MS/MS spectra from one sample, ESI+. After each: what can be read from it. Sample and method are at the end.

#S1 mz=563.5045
strong (>30%): 245.2251 [C18H29+] 263.2365 [C18H31O+] 306.2783 324.2906
medium (5-30%): 81.0696 [C6H9+] 83.0851 [C6H11+] 95.0846 [C7H11+] 97.1010 [C7H13+] 107.0855 [C8H11+] 111.1131 121.0996 [C9H13+] 125.1310 [C9H17+] 147.1158 [C11H15+] 179.1440 265.2524 [C18H33O+] 307.2784 325.2895 561.3191
Result: Best ion formula, uncertain: C36H67O4+. A better scan would help confirm this. Eluted at 9.4 min.

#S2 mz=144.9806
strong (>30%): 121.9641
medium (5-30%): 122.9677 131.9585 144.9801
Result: Reads as inorganic or metal-containing ion. Eluted at 9.9 min.

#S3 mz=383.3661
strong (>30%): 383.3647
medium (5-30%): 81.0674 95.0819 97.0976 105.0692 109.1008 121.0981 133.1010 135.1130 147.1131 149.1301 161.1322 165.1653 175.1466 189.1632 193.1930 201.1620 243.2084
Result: Composition C28H47+; not identified further. Eluted at 9.4 min.

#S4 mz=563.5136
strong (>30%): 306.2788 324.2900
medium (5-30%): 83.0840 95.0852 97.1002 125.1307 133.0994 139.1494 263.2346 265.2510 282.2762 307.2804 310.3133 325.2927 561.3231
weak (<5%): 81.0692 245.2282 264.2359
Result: By mass alone: 125.1307 C9H17+, 97.1002 C7H13+, 95.0852 C7H11+, 83.0840 C6H11+. Eluted at 9.3 min.

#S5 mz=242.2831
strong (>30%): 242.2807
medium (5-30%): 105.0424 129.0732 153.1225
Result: Composition C16H36N+; not identified further. Eluted at 8.8 min.

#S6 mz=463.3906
strong (>30%): 98.9830 [H4O4P+]
medium (5-30%): 116.9937 461.3783 463.3967
weak (<5%): 85.1016 97.1024 135.0782 145.0611 147.1127 153.0459 163.0594 163.1514 180.0772 203.1077 206.2037 225.0548 311.2917 443.4279
Result: Best ion formula, uncertain: C26H56O4P+. Eluted at 8.7 min.

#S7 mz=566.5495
strong (>30%): 264.2670 [C18H34N+] 548.5375 [C36H70NO2+ (loss of H2O)]
medium (5-30%): 82.0634 [C5H8N+] 252.2642 265.2699 282.2801 283.2790 284.2955 530.5373 549.5432
weak (<5%): 109.0991 236.2329 247.2419 282.2433 292.2928 519.5436 532.5469 550.5590
Result: Tentatively the lipid Cer 36:1;O2 (C36H71NO3, [M+H]+). A better scan would help confirm this. Eluted at 9.5 min.

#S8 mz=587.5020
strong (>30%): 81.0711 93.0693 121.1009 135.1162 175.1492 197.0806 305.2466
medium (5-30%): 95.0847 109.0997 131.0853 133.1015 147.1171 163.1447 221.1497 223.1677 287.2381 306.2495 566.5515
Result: Best ion formula, uncertain: C38H67O4+. Eluted at 9.1 min.

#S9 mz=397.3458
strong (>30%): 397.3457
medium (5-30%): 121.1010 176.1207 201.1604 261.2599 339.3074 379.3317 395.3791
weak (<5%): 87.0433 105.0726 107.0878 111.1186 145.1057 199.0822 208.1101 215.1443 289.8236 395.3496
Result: Best ion formula, uncertain: C28H45O+. Eluted at 8.8 min.

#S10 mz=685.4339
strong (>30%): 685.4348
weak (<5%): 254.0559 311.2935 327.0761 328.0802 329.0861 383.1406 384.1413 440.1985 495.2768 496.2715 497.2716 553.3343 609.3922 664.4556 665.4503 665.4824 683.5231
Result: Composition C42H63NaO4P+; not identified further. Another ion of the same compound would help confirm this. Eluted at 9.3 min.

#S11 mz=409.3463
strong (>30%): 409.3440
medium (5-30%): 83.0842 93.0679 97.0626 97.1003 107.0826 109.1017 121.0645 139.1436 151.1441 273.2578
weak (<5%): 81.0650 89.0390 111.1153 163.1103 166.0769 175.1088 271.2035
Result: By mass alone: 121.0645 C8H9O+, 111.1153 C8H15+, 97.1003 C7H13+, 89.0390 C7H5+, 83.0842 C6H11+. Eluted at 8.8 min.

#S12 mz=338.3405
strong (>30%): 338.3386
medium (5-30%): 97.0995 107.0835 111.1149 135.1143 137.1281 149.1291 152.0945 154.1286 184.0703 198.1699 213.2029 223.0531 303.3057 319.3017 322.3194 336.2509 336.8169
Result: By mass alone: 111.1149 C8H15+, 97.0995 C7H13+. Eluted at 10.0 min.

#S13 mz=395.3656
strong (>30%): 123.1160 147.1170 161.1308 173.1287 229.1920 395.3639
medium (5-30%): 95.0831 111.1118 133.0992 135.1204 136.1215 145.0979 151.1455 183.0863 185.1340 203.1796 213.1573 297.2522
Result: Best ion formula, uncertain: C29H47+. A better scan would help confirm this. Eluted at 9.1 min.

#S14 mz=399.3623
strong (>30%): 399.3622 [C28H47O+ precursor]
medium (5-30%): 97.0638 [C6H9O+] 109.0635 [C7H9O+]
weak (<5%): 81.0689 [C6H9+] 83.0486 [C5H7O+] 95.0846 [C7H11+] 98.0663 107.0826 109.1003 [C8H13+] 123.0777 149.1304 [C11H17+] 159.1161 [C12H15+] 185.1298 [C14H17+] 213.1653 273.2226 381.3499 [C28H45+ (loss of H2O)] 382.3606 397.4231
Result: Tentatively campest-4-en-3-one, CC(C)C(C)CCC(C)C1CCC2C3CCC4=CC(=O)CCC4(C)C3CCC12C (C28H46O, [M+H]+). Likely class: Steroids and steroid derivatives. Eluted at 8.9 min.
Possible structures for C28H46O [M+H]+ (probability): campest-4-en-3-one, CC(C)C(C)CCC(C)C1CCC2C3CCC4=CC(=O)CCC4(C)C3CCC12C (68%) | CCC(C)CCCC(C)C1CCC2C3CCC4=CC(=O)CCC4(C)C3CCC12C (3%) | something else (29%)

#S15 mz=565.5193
strong (>30%): 265.2512 [C18H33O+] 283.2611 [C18H35O2+]
medium (5-30%): 85.1007 [C6H13+] 89.0603 95.0864 97.1012 [C7H13+] 113.1006 129.0923 135.1165 [C10H15+] 141.1273 [C9H17O+] 149.1339 191.1779 [C14H23+] 199.1692 247.2339 266.2588 308.2956 529.5019 550.5564
Result: Best ion formula, uncertain: C36H69O4+. Likely class: Fatty Acyls. Eluted at 9.9 min.

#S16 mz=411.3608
strong (>30%): 411.3604 [C29H47O+ precursor]
medium (5-30%): 97.0639 [C6H9O+] 109.0638 [C7H9O+] 109.1003 [C8H13+] 111.1153 [C8H15+] 121.0627 313.2520 [C22H33O+ (loss of C7H14)] 409.3450
weak (<5%): 83.0833 85.1002 [C6H13+] 95.0840 [C7H11+] 123.0782 133.1011 [C10H13+] 147.0779 165.1660 189.0871 253.1906 299.2321
Result: Best ion formula, uncertain: C29H47O+. Likely class: Steroids and steroid derivatives. Eluted at 8.7 min.
Possible structures for C29H46O [M+H]+ (probability): Stigmasta-4,22-dien-3-one, CCC(C=CC(C)C1CCC2C3CCC4=CC(=O)CCC4(C)C3CCC12C)C(C)C (8%) | C=C(CCC(C)C1CCC2C3CCC4=CC(=O)CCC4(C)C3CCC12C)C(C)(C)C (7%) | CCC(=CCC(C)C)C(C)C1CCC2C3CCC4=CC(=O)CCC4(C)C3CCC12C (6%) | CC(C)=C(C)CCC(C)C1CCC2C3C(C)CC4=CC(=O)CCC4(C)C3CCC12C (5%) | C=C(C)C(C)(C)CCC(C)C1CCC2C3CCC4=CC(=O)CCC4(C)C3CCC12C (4%) | something else (70%)

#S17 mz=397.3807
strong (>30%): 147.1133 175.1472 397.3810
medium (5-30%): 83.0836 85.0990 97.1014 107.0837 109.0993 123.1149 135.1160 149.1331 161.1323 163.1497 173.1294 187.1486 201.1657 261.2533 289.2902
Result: Best ion formula, uncertain: C29H49+. A better scan would help confirm this. Eluted at 9.7 min.

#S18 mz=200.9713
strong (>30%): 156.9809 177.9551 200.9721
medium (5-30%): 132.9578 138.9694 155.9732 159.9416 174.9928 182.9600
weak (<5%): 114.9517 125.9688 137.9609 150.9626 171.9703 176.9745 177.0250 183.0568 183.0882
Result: Reads as inorganic or metal-containing ion. Eluted at 10.1 min.

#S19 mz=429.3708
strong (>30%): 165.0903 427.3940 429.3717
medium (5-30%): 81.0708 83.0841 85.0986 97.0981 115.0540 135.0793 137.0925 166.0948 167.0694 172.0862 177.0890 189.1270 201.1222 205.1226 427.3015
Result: Best ion formula, uncertain: C29H49O2+. Eluted at 8.9 min.

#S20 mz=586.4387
strong (>30%): 306.1239 362.1871 [C20H29NO3P+] 418.2502 [C24H37NO3P+ (loss of C12H24)] 474.3140 530.3759 586.4375 [C36H61NO3P+ precursor]
medium (5-30%): 147.1143 170.0369 174.0309 [C6H9NO3P+] 230.0949 [C17H12N+] 250.0618 307.1255 363.1925 419.2564 475.3127 531.3817
weak (<5%): 251.0652 282.1615
Result: C36H61NO3P+; most likely C36H60NO3P as [M+H]+. No structure assigned. Likely class: Benzene and substituted derivatives. Eluted at 8.7 min.
Possible structures for C36H60NO3P [M+H]+ (probability): CCCCN(CCCC)P(=O)(Oc1ccc(C(C)(C)C)cc1C(C)(C)C)Oc1ccc(C(C)(C)C)cc1C(C)(C)C (in silico) (11%) | CC(C)(C)c1cc(C(C)(C)C)c(OP(N)(=O)Oc2c(C(C)(C)C)cc(C(C)(C)C)cc2C(C)(C)C)c(C(C)(C)C)c1 (in silico) (3%) | something else (86%)

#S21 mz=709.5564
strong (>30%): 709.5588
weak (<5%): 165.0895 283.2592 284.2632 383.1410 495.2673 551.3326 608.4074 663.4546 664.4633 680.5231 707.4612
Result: Best ion formula, uncertain: C42H77O8+. A better scan would help confirm this. Eluted at 9.4 min.

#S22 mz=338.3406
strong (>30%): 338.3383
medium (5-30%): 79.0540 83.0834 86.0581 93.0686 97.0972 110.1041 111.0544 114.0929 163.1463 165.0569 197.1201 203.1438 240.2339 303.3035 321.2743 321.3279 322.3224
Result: Best ion formula, uncertain: C22H44NO+. Eluted at 9.0 min.

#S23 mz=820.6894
strong (>30%): 283.2623 [C18H35O2+]
medium (5-30%): 255.2310 [C16H31O2+] 284.2644 311.2909 [C20H39O2+] 820.6879 [C46H94NO10+ precursor]
weak (<5%): 256.2361 257.2431 311.8086 312.2933 313.2937 328.2852 387.3072 507.4052 509.4167 565.4282 569.3997 744.7092 803.6741
Result: Best ion formula, uncertain: C46H94NO10+. Eluted at 9.6 min.
Possible structures for C46H90O10 [M+NH4]+ (probability): CCCCCCCCCCCCCCCC(=O)OCCOCCOCCOCCOCCOCCOCCOC(=O)CCCCCCCCCCCCCCC (33%) | something else (67%)

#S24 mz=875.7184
strong (>30%): 283.2622 [C18H35O2+] 311.2933 [C20H39O2+]
medium (5-30%): 284.2661 312.2961
weak (<5%): 285.2692 313.2979 355.3200
Result: Tentatively CCCCCCCCCCCCCCCCCC(=O)OCCOCCOCCOCCOCCOCCOCCOCCOC(=O)CCCCCCCCCCCCCCC or a related isomer (C50H98O11, [M+H]+). Eluted at 10.0 min.
Possible structures for C50H98O11 [M+H]+ (probability): CCCCCCCCCCCCCCCCCC(=O)OCCOCCOCCOCCOCCOCCOCCOCCOC(=O)CCCCCCCCCCCCCCC (40%) | something else (60%)

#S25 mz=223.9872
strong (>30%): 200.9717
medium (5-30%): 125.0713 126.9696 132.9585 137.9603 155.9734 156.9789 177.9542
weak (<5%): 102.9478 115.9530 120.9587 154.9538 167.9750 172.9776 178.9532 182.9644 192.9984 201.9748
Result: Reads as inorganic or metal-containing ion. Eluted at 10.1 min.

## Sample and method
Source: Homo sapiens
Instrument: maXis
Sample: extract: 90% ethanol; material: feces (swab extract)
Study: AMG 500 09202016
MassIVE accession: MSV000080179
